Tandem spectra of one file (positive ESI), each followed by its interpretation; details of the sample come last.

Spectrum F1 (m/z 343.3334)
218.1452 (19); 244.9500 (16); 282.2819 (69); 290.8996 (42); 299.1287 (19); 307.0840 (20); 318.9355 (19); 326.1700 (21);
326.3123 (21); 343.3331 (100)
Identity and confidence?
Ion formula probably C20H43N2O2+. This scan alone may not settle the call. RT 5.7 min.

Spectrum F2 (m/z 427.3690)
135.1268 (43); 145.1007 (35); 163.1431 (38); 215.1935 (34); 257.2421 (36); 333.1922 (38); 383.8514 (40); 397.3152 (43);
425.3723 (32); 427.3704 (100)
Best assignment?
Not annotated. RT 7.8 min.

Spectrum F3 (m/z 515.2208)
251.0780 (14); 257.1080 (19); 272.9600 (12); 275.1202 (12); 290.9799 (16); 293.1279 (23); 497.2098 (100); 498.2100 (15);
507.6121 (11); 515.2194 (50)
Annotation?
Precursor loses H2O to 497.2098. Tentative formulas, best first: C18H35N4O13+ (66% of fragment height). RT 6.3 min.

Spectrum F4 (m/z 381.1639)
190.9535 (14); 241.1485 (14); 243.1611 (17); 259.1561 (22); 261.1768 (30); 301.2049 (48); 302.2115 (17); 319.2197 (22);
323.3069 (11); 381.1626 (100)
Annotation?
Precursor loses SO3 to 301.2049. RT 6.1 min.

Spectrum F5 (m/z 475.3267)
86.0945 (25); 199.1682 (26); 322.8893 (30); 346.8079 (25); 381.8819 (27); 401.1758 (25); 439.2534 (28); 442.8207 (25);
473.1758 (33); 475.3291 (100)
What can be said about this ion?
Ion formula probably C24H44N4NaO4+. This ion alone may not settle the call. Some main peaks are unassigned, so the spectrum may be mixed. RT 2.8 min.

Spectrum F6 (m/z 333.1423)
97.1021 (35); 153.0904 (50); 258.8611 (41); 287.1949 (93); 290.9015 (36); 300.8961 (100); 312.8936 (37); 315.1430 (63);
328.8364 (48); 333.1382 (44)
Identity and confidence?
Unassigned. RT 5.6 min.

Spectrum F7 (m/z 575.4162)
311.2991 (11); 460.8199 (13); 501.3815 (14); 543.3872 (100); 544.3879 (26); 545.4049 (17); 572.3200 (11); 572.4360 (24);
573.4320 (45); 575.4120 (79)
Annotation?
Precursor loses CH2O to 545.4049, CH4O to 543.3872. RT 7.9 min.

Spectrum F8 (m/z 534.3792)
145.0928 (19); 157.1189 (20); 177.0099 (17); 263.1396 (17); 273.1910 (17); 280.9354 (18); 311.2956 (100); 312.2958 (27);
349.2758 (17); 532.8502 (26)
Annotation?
Ion formula probably C31H52NO6+. RT 7.9 min.

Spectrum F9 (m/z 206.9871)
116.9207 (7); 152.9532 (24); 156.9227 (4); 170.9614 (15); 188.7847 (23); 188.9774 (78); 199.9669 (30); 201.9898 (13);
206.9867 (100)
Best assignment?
Reads as inorganic or metal-containing ion. This scan alone may not settle the call. RT 1.5 min.

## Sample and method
Source: Homo sapiens
Instrument: maXis
Extract: ethanol-water 1:1
Clinical group: healthy
Material: facial skin swab
Method: C18 reverse phase, ESI positive, maXis
Data set: Shiseido skin samples
Tags: skin, beauty products
